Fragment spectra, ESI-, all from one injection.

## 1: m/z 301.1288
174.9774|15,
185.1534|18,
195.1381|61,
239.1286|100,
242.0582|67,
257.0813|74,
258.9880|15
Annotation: Composition C14H21O7-; not identified further. A better scan would help confirm this.

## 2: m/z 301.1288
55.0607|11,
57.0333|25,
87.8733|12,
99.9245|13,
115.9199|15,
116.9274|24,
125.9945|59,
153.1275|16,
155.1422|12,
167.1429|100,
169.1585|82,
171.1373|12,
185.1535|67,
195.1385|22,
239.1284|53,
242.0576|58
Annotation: Composition C14H21O7-; not identified further.

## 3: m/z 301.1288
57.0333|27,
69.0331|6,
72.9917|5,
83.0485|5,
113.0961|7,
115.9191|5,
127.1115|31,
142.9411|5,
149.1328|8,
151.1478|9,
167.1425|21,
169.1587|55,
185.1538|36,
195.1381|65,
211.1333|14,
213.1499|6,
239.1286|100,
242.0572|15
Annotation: [M-H]- of C14H22O7; best candidate, uncertain: 3-hydroxy-4-octyl-5-oxooxolane-2,3-dicarboxylic acid, CCCCCCCCC1C(=O)OC(C(=O)O)C1(O)C(=O)O. Likely class: Carboxylic acids and derivatives. Confidence 0.58.
Candidates for C14H22O7 [M-H]-, with the chance of each: 3-hydroxy-4-octyl-5-oxooxolane-2,3-dicarboxylic acid, CCCCCCCCC1C(=O)OC(C(=O)O)C1(O)C(=O)O (0.58); none of these (0.42)
Assigned peaks: 149.1328 C11H17-; 185.1538 C11H21O2-; 195.1381 C12H19O2-; 211.1333 C12H19O3- loss of C2H2O4; 213.1499 C12H21O3- loss of C2O4; 239.1286 C13H19O4- loss of CH2O3

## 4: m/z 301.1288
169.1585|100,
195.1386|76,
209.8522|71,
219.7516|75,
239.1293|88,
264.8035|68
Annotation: Composition C14H21O7-; not identified further. A better scan would help confirm this.

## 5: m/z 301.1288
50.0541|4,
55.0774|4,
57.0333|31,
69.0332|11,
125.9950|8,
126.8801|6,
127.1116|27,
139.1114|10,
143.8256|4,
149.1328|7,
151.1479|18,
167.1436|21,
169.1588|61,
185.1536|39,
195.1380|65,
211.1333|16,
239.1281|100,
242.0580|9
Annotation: [M-H]- of C14H22O7; best candidate, uncertain: 3-hydroxy-4-octyl-5-oxooxolane-2,3-dicarboxylic acid, CCCCCCCCC1C(=O)OC(C(=O)O)C1(O)C(=O)O.

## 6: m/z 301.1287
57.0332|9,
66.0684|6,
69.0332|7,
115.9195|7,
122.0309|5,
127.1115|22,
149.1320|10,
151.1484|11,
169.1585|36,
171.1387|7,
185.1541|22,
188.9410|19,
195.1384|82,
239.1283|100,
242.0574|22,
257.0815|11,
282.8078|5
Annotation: [M-H]- of C14H22O7; best candidate, uncertain: 3-hydroxy-4-octyl-5-oxooxolane-2,3-dicarboxylic acid, CCCCCCCCC1C(=O)OC(C(=O)O)C1(O)C(=O)O. Likely class: Carboxylic acids and derivatives. Confidence 0.56.
Candidates for C14H22O7 [M-H]-, with the chance of each: 3-hydroxy-4-octyl-5-oxooxolane-2,3-dicarboxylic acid, CCCCCCCCC1C(=O)OC(C(=O)O)C1(O)C(=O)O (0.56); none of these (0.44)
Assigned peaks: 151.1484 C11H19-; 171.1387 C10H19O2-; 185.1541 C11H21O2-; 195.1384 C12H19O2-; 239.1283 C13H19O4- loss of CH2O3

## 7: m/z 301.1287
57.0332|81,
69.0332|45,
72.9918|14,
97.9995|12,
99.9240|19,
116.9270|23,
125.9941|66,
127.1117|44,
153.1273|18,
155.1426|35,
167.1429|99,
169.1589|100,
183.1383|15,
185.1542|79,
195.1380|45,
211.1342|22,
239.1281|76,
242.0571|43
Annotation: [M-H]- of C14H22O7; best candidate, uncertain: 3-hydroxy-4-octyl-5-oxooxolane-2,3-dicarboxylic acid, CCCCCCCCC1C(=O)OC(C(=O)O)C1(O)C(=O)O.

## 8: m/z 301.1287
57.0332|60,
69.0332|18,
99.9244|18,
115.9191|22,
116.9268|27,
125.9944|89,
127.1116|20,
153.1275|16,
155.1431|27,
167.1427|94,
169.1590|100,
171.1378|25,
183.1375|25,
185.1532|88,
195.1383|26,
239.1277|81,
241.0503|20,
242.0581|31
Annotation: [M-H]- of C14H22O7; best candidate, uncertain: 3-hydroxy-4-octyl-5-oxooxolane-2,3-dicarboxylic acid, CCCCCCCCC1C(=O)OC(C(=O)O)C1(O)C(=O)O.

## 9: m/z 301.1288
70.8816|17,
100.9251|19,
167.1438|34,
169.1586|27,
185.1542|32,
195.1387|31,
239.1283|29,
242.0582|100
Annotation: Ion formula probably C14H21O7-.

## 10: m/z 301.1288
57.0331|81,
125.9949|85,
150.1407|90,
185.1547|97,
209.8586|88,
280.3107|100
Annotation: Composition C14H21O7-; not identified further. Likely class: Carboxylic acids and derivatives. A better scan would help confirm this. Confidence 0.98.
Assigned peaks: 185.1547 C11H21O2-

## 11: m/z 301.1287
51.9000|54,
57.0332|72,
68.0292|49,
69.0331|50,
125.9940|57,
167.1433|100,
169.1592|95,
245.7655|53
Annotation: Composition C14H21O7-; not identified further. A better scan would help confirm this.

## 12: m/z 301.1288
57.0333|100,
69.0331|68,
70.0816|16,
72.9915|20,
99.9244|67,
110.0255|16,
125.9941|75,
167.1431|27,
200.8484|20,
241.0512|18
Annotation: Likely formula C14H22O7 ([M-H]-, ion C14H21O7-). Much of the strong signal is not assigned to this ion.

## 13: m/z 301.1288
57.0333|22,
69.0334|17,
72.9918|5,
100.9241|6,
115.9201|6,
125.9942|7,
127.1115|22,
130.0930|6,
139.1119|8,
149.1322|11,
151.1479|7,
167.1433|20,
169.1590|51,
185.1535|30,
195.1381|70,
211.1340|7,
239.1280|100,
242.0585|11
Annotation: [M-H]- of C14H22O7; best candidate, uncertain: 3-hydroxy-4-octyl-5-oxooxolane-2,3-dicarboxylic acid, CCCCCCCCC1C(=O)OC(C(=O)O)C1(O)C(=O)O. Likely class: Carboxylic acids and derivatives. Confidence 0.58.
Candidates for C14H22O7 [M-H]-, with the chance of each: 3-hydroxy-4-octyl-5-oxooxolane-2,3-dicarboxylic acid, CCCCCCCCC1C(=O)OC(C(=O)O)C1(O)C(=O)O (0.58); none of these (0.42)
Assigned peaks: 139.1119 C9H15O-; 167.1433 C11H19O-; 169.1590 C11H21O-; 195.1381 C12H19O2-; 211.1340 C12H19O3- loss of C2H2O4; 239.1280 C13H19O4- loss of CH2O3

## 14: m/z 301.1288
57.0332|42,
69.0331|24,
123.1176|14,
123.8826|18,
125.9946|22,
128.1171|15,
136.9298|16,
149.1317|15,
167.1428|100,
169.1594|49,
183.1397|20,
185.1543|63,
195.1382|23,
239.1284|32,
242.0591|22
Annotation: Composition C14H21O7-; not identified further.

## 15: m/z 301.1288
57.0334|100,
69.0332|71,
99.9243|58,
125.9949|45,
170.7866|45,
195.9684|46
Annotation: Likely formula C14H22O7 ([M-H]-, ion C14H21O7-).
